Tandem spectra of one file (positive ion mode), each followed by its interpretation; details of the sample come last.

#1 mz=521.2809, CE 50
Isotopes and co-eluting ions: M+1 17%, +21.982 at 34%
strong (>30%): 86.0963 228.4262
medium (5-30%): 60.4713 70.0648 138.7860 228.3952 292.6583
Composition C22H41N4O10+; not identified further. Another ion of the same compound would help confirm this. Much of the strong signal is not assigned to this ion. RT = 542 s

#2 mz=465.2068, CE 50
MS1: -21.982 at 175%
strong (>30%): 394.1687 [C15H25N5NaO6+ (C3H5NO lost)] 465.2068 [precursor]
medium (5-30%): 70.0649 [C4H8N+] 72.0807 [C4H10N+] 74.0597 [C3H8NO+] 101.0708 [C4H9N2O+] 128.1081 173.1288 [C8H17N2O2+] 297.1179 407.3806 418.0488
C18H30N6NaO7+; most likely C18H30N6O7 as [M+Na]+. No structure assigned. Likely class: Polypeptides. Another ion of the same compound would help confirm this. Confidence 0.78. RT = 542 s

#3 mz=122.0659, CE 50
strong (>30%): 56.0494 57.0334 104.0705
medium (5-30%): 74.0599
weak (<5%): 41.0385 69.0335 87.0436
Not annotated. The spectrum may be mixed. RT = 542 s

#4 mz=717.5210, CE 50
strong (>30%): 84.0806 [C5H10N+] 129.1024 [C6H13N2O+]
medium (5-30%): 359.2642 [C17H35N4O4+] 503.8058
Ion formula probably C34H69N8O8+. Confidence 0.84. RT = 542 s

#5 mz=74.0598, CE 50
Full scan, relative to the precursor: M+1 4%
strong (>30%): 56.0494 [C3H6N+ (H2O lost)] 57.0334 [C3H5O+ (NH3 lost)] 74.0599 [precursor]
C3H8NO+; most likely C3H7NO as [M+H]+. No structure assigned. Confidence 0.92. RT = 543 s.
Ranked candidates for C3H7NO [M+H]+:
- Aminoacetone, CC(=O)CN, p=23%
- not listed, p=77%

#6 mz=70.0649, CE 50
strong (>30%): 70.0650 [precursor]
weak (<5%): 41.0384 [C3H5+ (CH3N lost)] 43.0541 [C3H7+ (HCN lost)] 68.0493
Composition C4H8N+; not identified further. May be an in-source fragment. Confidence 0.99. RT = 543 s

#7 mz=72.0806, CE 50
strong (>30%): 55.0541 [C4H7+ (NH3 lost)] 72.0807 [precursor]
medium (5-30%): 57.0572
Composition C4H10N+; not identified further. May be an in-source fragment. Confidence 1.00. RT = 543 s

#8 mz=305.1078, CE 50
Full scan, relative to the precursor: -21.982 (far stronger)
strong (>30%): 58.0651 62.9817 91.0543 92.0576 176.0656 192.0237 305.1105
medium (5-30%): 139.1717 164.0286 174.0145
Losses from the precursor: C5H7NO3 to 176.0656. Small ions: 91.0543 C7H7+, 58.0651 C3H8N+. Commonly read as 91.0543 (benzyl or tropylium), though other structures fit. RT = 543 s

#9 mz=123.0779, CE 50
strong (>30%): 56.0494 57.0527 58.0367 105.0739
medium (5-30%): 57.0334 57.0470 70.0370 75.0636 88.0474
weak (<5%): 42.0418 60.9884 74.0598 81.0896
Small ions: 57.0334 C3H5O+, 56.0494 C3H6N+. The spectrum may be mixed. RT = 544 s

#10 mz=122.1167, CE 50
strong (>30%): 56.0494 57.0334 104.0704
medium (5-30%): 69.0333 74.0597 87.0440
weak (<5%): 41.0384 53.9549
Unassigned. The spectrum may be mixed. RT = 544 s

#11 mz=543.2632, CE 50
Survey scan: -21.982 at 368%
strong (>30%): 70.0651 [C4H8N+]
medium (5-30%): 72.0812 [C4H10N+] 86.9636 94.8681 154.8648 283.1282 [C13H19N2O5+]
[2M+Na]+ of C11H20N2O5; probably Leu-Glu, CC(C)CC(N)C(=O)NC(CCC(=O)O)C(=O)O or a near isomer. Likely class: Carboxylic acids and derivatives. Another ion of the same compound would help confirm this. Confidence 0.80. RT = 544 s

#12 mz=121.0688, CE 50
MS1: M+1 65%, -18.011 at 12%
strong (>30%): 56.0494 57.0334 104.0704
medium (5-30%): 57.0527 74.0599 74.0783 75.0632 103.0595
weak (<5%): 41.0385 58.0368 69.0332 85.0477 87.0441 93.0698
C4H10NO3+; most likely C4H9NO3 as [M+H]+. No structure assigned. What was isolated is the M+1 isotope of that ion. Confidence 0.92. RT = 545 s

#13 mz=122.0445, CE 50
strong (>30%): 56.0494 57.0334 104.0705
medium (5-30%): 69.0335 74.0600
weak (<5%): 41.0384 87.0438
Ion formula probably C3H8NO4+. The spectrum may be mixed. RT = 545 s

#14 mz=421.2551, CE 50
strong (>30%): 70.0650 [C4H8N+] 72.0807 [C4H10N+] 120.0807 [C8H10N+] 175.1188 [C6H15N4O2+]
medium (5-30%): 55.0542 [C4H7+] 60.0556 115.0868 [C5H11N2O+] 116.0705 [C5H10NO2+] 130.0979 [C5H12N3O+] 158.0932 190.0979 [C10H12N3O+] 219.1495 [C13H19N2O+] 305.1608 [C15H21N4O3+] 421.2593 [precursor]
[M+H]+ of C20H32N6O4; a weak lead is Val-Phe-Arg, CC(C)C(N)C(=O)NC(Cc1ccccc1)C(=O)NC(CCCN=C(N)N)C(=O)O or something close to it. Confidence 0.70. RT = 545 s.
Ranked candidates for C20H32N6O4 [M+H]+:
- Val-Phe-Arg, CC(C)C(N)C(=O)NC(Cc1ccccc1)C(=O)NC(CCCN=C(N)N)C(=O)O, p=70%
- not listed, p=30%

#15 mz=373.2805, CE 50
strong (>30%): 84.0807 [C5H10N+] 86.0963 [C5H12N+] 129.1021 [C6H13N2O+]
medium (5-30%): 69.0701 [C5H9+] 70.0650 [C4H8N+] 72.0808 [C4H10N+] 130.0867 [C6H12NO2+] 147.1135 [C6H15N2O2+] 197.1655 [C11H21N2O+] 199.1807 [C11H23N2O+] 260.1961 [C12H26N3O3+]
weak (<5%): 101.1075 152.1433 [C10H18N+] 175.1184
[M+H]+ of C18H36N4O4; a weak lead is Leu-Lys-Leu, CC(C)CC(N)C(=O)NC(CCCCN)C(=O)NC(CC(C)C)C(=O)O or something close to it. Confidence 0.52. RT = 545 s

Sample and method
Organism or sample type: Escherichia coli
MS platform: Thermo Orbitrap Exploris 240
Time: 0 h
Material: culture supernatant
Dose: 4x MIC
Strain: clinical isolate
Title: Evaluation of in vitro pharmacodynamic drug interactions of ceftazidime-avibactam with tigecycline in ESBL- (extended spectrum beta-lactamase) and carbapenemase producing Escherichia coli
